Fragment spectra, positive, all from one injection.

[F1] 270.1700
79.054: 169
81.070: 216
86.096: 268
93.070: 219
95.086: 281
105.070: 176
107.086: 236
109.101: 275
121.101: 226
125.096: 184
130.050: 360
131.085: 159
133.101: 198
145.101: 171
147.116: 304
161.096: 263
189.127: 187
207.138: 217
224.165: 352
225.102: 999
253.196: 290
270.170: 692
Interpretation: Ion formula probably C14H24NO4+. Another ion of the same compound would help confirm this. Retention 3.5 min.
Assigned peaks: 79.054 C6H7+ (loss of C8H17NO4); 81.070 C6H9+ (loss of C8H15NO4); 93.070 C7H9+ (loss of C7H15NO4); 95.086 C7H11+ (loss of C7H13NO4); 105.070 C8H9+ (loss of C6H15NO4); 107.086 C8H11+ (loss of C6H13NO4); 109.101 C8H13+ (loss of C6H11NO4); 121.101 C9H13+ (loss of C5H11NO4); 125.096 C8H13O+ (loss of C6H11NO3); 131.085 C10H11+ (loss of C4H13NO4); 133.101 C10H13+ (loss of C4H11NO4); 145.101 C11H13+ (loss of C3H11NO4); 147.116 C11H15+ (loss of C3H9NO4); 161.096 C11H13O+ (loss of C3H11NO3); 189.127 C13H17O+ (loss of CH7NO3); 207.138 C13H19O2+ (loss of CH5NO2); 224.165 C13H22NO2+ (loss of CH2O2); 270.170 C14H24NO4+ precursor

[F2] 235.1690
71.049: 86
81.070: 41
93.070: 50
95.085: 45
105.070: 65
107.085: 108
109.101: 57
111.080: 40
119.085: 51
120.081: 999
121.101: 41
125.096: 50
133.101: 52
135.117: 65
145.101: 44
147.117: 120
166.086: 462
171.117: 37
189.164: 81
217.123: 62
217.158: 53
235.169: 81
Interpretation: Fragments with one fitting formula: 147.117 C11H15+, 135.117 C10H15+, 133.101 C10H13+, 125.096 C8H13O+, 119.085 C9H11+, 109.101 C8H13+, 107.085 C8H11+, 105.070 C8H9+, 93.070 C7H9+, 71.049 C4H7O+. No formula scored well. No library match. Retention 3.6 min.

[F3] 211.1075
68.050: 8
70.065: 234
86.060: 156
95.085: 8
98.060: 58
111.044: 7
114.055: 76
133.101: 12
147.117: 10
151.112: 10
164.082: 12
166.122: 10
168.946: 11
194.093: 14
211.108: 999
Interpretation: Tentatively Cyclic-Pro-hyp, O=C1C2CC(O)CN2C(=O)C2CCCN12 or a related isomer (C10H14N2O3, [M+H]+). Class: Carboxylic acids and derivatives. Retention 3.6 min.
Assigned peaks: 70.065 C4H8N+ (loss of C6H7NO3); 86.060 C4H8NO+ (loss of C6H7NO2); 98.060 C5H8NO+ (loss of C5H7NO2); 114.055 C5H8NO2+ (loss of C5H7NO); 211.108 C10H15N2O3+ precursor
Possible structures for C10H14N2O3 [M+H]+ (probability): 0.60 Cyclic-Pro-hyp, O=C1C2CC(O)CN2C(=O)C2CCCN12; 0.40 not listed

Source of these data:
Sample origin: Homo sapiens
Mass spectrometer: Q Exactive
Preparation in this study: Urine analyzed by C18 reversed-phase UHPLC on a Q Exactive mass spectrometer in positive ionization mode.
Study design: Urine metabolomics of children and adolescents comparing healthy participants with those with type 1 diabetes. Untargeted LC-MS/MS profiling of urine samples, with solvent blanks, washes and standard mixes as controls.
Run details: method: C18 RP-UHPLC positive mode, Q Exactive; clinical group: type 1 diabetes; material: urine
Project: SEED Grants - - Urine
Accession: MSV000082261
